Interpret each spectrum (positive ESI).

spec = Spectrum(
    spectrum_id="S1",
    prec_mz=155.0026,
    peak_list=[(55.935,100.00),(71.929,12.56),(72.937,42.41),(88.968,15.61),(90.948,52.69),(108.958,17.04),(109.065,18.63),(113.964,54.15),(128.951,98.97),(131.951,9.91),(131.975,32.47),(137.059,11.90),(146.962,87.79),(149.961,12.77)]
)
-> Likely inorganic or metal-containing ion. It comes off at 63 s.

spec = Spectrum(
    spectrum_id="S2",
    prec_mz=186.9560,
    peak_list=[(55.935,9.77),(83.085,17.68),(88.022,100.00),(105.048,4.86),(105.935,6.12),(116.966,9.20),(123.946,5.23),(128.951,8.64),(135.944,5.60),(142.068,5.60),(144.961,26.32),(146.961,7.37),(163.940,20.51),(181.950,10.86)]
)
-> Likely inorganic or metal-containing ion. It comes off at 64 s.

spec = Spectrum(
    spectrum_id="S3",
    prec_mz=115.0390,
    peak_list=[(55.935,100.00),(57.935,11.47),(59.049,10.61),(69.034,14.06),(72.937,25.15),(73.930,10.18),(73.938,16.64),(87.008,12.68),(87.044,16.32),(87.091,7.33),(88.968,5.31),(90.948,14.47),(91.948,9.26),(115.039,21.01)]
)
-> Ion formula C5H7O3+; adduct and structure open. This scan alone may not settle the call. Much of the strong signal is not assigned to this ion. It comes off at 67 s.

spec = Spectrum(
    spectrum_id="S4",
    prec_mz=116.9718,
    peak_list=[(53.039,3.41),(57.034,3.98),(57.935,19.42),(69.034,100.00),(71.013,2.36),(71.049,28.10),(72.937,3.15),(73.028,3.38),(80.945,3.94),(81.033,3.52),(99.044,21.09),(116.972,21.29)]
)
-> Likely inorganic or metal-containing ion. This scan alone may not settle the call. It comes off at 67 s.

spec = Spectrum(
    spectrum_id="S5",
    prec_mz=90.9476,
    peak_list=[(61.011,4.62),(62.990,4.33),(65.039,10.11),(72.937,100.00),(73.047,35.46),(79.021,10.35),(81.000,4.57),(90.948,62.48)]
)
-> Losses from the precursor: H2O to 72.937. It comes off at 67 s.

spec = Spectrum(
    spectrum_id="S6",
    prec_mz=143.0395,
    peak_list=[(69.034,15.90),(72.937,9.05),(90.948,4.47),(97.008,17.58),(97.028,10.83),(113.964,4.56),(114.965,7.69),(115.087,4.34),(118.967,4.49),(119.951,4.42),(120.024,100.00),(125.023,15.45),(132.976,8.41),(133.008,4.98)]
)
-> Small ions: 69.034 C4H5O+. It comes off at 68 s.

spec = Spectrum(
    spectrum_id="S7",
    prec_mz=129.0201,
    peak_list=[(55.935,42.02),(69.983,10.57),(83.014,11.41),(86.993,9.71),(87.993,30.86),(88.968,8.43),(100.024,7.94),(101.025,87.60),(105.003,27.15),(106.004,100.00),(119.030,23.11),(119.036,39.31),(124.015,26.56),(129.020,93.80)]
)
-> Losses from the precursor: CO to 101.025, CH2O2 to 83.014. It comes off at 73 s.

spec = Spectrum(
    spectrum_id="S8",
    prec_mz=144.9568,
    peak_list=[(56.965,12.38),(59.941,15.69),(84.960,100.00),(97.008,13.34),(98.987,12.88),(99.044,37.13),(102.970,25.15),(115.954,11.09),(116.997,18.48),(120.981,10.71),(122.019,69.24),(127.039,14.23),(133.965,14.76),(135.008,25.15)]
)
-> Unknown. It comes off at 73 s.

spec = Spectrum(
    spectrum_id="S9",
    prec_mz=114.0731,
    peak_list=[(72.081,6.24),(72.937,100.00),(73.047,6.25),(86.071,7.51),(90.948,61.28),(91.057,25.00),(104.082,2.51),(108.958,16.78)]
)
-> Unknown. It comes off at 80 s.

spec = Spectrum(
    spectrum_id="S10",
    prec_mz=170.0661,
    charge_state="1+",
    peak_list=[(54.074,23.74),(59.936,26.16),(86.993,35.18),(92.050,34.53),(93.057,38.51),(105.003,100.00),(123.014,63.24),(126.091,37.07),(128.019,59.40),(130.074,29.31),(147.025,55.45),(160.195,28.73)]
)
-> Likely magnesium adduct ion: MgC6H12NO3+. This scan alone may not settle the call. It comes off at 81 s.

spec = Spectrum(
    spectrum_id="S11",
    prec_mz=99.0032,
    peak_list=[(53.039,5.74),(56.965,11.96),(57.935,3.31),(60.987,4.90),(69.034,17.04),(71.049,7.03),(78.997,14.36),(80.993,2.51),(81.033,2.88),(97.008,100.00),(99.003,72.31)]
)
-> Losses from the precursor: HF to 78.997. It comes off at 81 s.

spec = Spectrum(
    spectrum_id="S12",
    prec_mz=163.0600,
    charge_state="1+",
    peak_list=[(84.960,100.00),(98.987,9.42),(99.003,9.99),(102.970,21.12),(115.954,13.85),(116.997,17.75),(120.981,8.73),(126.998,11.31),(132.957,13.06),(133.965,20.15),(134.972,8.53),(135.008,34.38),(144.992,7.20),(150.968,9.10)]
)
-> Ion formula C6H11O5+; adduct and structure open. This ion alone may not settle the call. Much of the strong signal is not assigned to this ion. It comes off at 81 s.

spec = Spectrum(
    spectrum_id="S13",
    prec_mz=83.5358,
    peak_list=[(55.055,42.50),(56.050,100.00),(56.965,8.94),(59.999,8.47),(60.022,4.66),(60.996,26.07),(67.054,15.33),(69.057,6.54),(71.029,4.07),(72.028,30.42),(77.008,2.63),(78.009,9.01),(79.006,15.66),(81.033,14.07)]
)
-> No annotation. It comes off at 81 s.

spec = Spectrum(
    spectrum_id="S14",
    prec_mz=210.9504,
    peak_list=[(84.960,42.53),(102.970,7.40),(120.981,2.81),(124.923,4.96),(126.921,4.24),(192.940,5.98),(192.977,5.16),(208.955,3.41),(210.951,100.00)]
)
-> Likely inorganic or metal-containing ion. It comes off at 82 s.

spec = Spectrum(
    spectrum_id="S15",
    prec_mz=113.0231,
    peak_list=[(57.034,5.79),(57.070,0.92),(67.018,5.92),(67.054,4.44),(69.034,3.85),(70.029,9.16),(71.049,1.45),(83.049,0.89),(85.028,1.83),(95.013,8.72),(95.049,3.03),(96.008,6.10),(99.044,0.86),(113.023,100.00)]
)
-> Ion C5H5O3+, likely [M+H]+ of C5H4O3; structure open. This scan alone may not settle the call. It comes off at 95 s.
Candidates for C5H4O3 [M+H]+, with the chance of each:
- 3-Furoic acid, O=C(O)c1ccoc1 0.15
- 3-hydroxy-2H-pyran-2-one, O=c1occcc1O 0.06
- 2-Furoic acid, O=C(O)c1ccco1 0.04
- other 0.75
Assigned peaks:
- m/z 57.034 C3H5O+
- m/z 67.018 C4H3O+
- m/z 69.034 C4H5O+
- m/z 85.028 C4H5O2+
- m/z 95.013 C5H3O2+
- m/z 113.023 C5H5O3+ precursor

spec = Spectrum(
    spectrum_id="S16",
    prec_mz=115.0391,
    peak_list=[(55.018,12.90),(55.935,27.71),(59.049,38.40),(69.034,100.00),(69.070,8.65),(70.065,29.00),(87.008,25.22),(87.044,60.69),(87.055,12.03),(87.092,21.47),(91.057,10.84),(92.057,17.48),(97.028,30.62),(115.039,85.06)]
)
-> Losses from the precursor: H2O to 97.028, CO to 87.044, C2H4 to 87.008, CH2O2 to 69.034. Small ions: 97.028 C5H5O2+, 87.044 C4H7O2+, 87.008 C3H3O3+, 69.034 C4H5O+, 59.049 C3H7O+, 55.018 C3H3O+. It comes off at 96 s.

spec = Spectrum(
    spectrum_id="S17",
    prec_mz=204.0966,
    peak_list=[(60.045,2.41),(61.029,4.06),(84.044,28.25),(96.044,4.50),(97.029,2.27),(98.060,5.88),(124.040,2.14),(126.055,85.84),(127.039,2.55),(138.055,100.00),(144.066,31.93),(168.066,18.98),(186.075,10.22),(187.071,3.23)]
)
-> Ion C7H14N3O4+, likely [M+H]+ of C7H13N3O4; structure open. It comes off at 104 s.
Assigned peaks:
- m/z 61.029 C2H5O2+
- m/z 84.044 C4H6NO+
- m/z 96.044 C5H6NO+
- m/z 98.060 C5H8NO+
- m/z 126.055 C6H8NO2+
- m/z 144.066 C6H10NO3+

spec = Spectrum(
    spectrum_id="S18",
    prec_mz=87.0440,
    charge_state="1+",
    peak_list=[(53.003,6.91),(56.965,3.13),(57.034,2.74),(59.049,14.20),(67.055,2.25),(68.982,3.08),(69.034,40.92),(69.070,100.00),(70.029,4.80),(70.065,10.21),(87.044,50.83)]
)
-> Losses from the precursor: H2O to 69.034, CO to 59.049. Small ions: 69.034 C4H5O+, 59.049 C3H7O+. It comes off at 105 s.

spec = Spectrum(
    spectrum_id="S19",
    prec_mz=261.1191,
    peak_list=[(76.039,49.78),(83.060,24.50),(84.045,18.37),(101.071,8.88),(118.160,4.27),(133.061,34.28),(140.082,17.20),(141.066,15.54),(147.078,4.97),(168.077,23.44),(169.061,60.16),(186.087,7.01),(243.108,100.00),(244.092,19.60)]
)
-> Tentatively Gln-Gly-Gly, NC(=O)CCC(N)C(=O)NCC(=O)NCC(=O)O or a related isomer (C9H16N4O5, [M+H]+). Likely class: Carboxylic acids and derivatives. It comes off at 106 s.
Candidates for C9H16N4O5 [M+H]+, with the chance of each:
- Gln-Gly-Gly, NC(=O)CCC(N)C(=O)NCC(=O)NCC(=O)O 0.54
- other 0.46
Assigned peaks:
- m/z 76.039 C2H6NO2+
- m/z 83.060 C4H7N2+
- m/z 84.045 C4H6NO+
- m/z 101.071 C4H9N2O+
- m/z 133.061 C4H9N2O3+
- m/z 140.082 C6H10N3O+
- m/z 141.066 C6H9N2O2+
- m/z 168.077 C7H10N3O2+
- m/z 169.061 C7H9N2O3+
- m/z 186.087 C7H12N3O3+
- m/z 243.108 C9H15N4O4+
- m/z 244.092 C9H14N3O5+

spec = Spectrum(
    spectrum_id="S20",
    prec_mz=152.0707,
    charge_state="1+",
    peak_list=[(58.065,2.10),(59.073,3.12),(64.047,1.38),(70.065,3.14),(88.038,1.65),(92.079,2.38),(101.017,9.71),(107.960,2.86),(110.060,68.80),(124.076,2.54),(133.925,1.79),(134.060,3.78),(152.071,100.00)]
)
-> Likely Acetaminophen, CC(=O)Nc1ccc(O)cc1 (C8H9NO2, [M+H]+). It comes off at 109 s.
Candidates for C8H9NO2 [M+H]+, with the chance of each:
- Acetaminophen, CC(=O)Nc1ccc(O)cc1 0.71
- other 0.29
Assigned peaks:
- m/z 70.065 C4H8N+
- m/z 110.060 C6H8NO+
- m/z 134.060 C8H8NO+
- m/z 152.071 C8H10NO2+ precursor

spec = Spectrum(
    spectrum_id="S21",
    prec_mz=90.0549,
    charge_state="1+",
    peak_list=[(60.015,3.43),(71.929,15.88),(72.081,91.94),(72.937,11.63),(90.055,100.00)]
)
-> Ion formula C3H8NO2+; adduct and structure open. Possibly formed in the source. It comes off at 110 s.

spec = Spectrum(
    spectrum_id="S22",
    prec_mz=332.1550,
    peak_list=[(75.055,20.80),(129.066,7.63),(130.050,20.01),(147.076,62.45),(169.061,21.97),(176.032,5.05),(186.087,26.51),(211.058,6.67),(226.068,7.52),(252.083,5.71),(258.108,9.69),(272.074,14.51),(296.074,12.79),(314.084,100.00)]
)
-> Ion C12H22N5O6+, likely [M+H]+ of C12H21N5O6; structure open. This scan alone may not settle the call. It comes off at 111 s.
Candidates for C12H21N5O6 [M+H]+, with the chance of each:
- Gln-Gln-Gly, NC(=O)CCC(N)C(=O)NC(CCC(N)=O)C(=O)NCC(=O)O 0.25
- other 0.75
Assigned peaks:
- m/z 75.055 C2H7N2O+
- m/z 129.066 C5H9N2O2+
- m/z 130.050 C5H8NO3+
- m/z 147.076 C5H11N2O3+
- m/z 169.061 C7H9N2O3+
- m/z 186.087 C7H12N3O3+
- m/z 258.108 C10H16N3O5+

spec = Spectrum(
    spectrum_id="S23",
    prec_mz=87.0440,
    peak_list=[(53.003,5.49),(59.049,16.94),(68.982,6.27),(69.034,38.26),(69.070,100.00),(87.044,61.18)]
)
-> Ion formula C4H7O2+; adduct and structure open. This scan alone may not settle the call. It comes off at 112 s.

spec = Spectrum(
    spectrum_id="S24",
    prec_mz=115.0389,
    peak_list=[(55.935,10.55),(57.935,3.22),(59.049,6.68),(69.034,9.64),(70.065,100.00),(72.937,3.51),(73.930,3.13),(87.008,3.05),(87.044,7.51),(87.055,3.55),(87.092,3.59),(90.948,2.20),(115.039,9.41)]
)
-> Small ions: 87.044 C4H7O2+, 69.034 C4H5O+, 59.049 C3H7O+. It comes off at 114 s.

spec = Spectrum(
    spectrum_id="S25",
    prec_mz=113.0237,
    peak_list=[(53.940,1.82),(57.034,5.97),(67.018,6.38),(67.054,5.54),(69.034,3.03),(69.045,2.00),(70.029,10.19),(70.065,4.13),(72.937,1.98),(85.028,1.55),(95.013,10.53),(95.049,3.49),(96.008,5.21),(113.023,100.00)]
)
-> Losses from the precursor: H2O to 95.013, CO to 85.028, CO2 to 69.034, CH2O2 to 67.018. Small ions: 95.013 C5H3O2+, 85.028 C4H5O2+, 69.034 C4H5O+, 67.018 C4H3O+, 57.034 C3H5O+. It comes off at 115 s.

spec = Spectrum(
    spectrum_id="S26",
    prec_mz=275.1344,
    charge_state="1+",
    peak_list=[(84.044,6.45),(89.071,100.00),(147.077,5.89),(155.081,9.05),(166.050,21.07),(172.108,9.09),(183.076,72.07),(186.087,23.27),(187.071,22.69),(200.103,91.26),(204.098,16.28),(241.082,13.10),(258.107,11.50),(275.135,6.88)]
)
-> Likely Ala-Gln-Gly, CC(N)C(=O)NC(CCC(N)=O)C(=O)NCC(=O)O or a close isomer (C10H18N4O5, [M+H]+). It comes off at 116 s.
Candidates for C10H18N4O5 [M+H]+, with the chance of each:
- Ala-Gln-Gly, CC(N)C(=O)NC(CCC(N)=O)C(=O)NCC(=O)O 0.80
- other 0.20
Assigned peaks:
- m/z 84.044 C4H6NO+
- m/z 89.071 C3H9N2O+
- m/z 147.077 C5H11N2O3+
- m/z 155.081 C7H11N2O2+
- m/z 166.050 C8H8NO3+
- m/z 172.108 C7H14N3O2+
- m/z 183.076 C8H11N2O3+
- m/z 186.087 C7H12N3O3+
- m/z 187.071 C7H11N2O4+
- m/z 200.103 C8H14N3O3+
- m/z 204.098 C7H14N3O4+
- m/z 275.135 C10H19N4O5+ precursor

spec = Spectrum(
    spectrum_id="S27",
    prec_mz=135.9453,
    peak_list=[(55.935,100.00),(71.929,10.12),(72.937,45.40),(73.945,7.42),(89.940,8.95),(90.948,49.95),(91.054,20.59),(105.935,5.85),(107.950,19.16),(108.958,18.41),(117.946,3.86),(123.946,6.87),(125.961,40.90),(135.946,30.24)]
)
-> Likely inorganic or metal-containing ion. It comes off at 116 s.

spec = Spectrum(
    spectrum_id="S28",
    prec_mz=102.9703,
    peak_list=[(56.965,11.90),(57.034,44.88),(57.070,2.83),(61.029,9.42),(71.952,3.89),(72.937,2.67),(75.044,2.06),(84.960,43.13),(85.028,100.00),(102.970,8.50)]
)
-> Likely inorganic or metal-containing ion. It comes off at 121 s.

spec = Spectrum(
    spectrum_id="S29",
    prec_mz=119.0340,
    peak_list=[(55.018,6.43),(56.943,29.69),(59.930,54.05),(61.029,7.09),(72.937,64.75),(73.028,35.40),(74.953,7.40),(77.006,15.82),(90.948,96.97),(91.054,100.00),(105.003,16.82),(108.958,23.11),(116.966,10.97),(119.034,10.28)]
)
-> Ion C4H7O4+, likely [M+H]+ of C4H6O4; structure open. Much of the strong signal is not assigned to this ion. It comes off at 121 s.

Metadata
Sample origin: Homo sapiens
Material: saliva
Method: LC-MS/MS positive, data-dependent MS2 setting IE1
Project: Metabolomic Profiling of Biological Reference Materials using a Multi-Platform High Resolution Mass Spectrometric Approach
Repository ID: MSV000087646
